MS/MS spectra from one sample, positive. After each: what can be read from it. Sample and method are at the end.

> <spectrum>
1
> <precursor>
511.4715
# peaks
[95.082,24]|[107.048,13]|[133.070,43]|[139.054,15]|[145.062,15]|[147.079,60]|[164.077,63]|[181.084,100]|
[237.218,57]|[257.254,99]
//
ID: Best ion formula, uncertain: C32H63O4+. Retention 11.2 min.

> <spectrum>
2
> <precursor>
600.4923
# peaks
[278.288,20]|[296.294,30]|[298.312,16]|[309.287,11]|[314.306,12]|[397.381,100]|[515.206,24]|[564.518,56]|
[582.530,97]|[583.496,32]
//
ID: Neutral losses: HCl to 564.518. Retention 11.3 min.

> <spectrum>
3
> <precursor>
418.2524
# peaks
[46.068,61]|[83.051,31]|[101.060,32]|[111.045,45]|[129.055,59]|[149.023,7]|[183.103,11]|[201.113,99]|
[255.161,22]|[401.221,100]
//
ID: Fragments with one fitting formula: 129.055 C6H9O3+, 111.045 C6H7O2+. Retention 11.6 min.

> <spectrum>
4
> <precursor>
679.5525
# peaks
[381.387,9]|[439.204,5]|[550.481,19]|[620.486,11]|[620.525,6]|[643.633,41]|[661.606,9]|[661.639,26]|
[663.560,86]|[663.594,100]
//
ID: Best ion formula, uncertain: C42H76KN2O2+. Another ion of the same compound would help confirm this. Retention 11.8 min.

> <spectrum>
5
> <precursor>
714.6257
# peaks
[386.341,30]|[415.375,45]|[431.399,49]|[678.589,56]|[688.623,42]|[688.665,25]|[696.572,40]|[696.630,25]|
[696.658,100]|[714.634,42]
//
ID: Unknown. Retention 11.2 min.

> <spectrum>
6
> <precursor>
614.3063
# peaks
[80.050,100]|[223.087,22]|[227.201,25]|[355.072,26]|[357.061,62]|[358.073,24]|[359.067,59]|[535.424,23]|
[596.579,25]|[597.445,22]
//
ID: Fragments with one fitting formula: 80.050 C5H6N+. Retention 11.9 min.

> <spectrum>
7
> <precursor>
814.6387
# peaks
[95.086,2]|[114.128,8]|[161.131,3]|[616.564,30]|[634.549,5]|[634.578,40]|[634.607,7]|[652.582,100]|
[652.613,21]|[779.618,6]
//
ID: Neutral losses: C6H12O6 to 634.578. Likely the lipid HexCer 40:2;O4 (C46H87NO10, [M+H]+). Retention 11.2 min.

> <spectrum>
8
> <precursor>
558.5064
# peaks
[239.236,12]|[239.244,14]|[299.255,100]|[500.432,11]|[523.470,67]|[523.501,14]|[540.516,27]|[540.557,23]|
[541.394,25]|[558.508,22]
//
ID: Neutral losses: H2O + NH3 to 523.470. Retention 11.3 min.

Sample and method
Source given for the study: unidentified soil organisms
Mass spectrometer: TripleTOF 5600
Material: soil
Method: positive mode, TripleTOF 5600
Project: Nitrogen deposition soil samples
Accession: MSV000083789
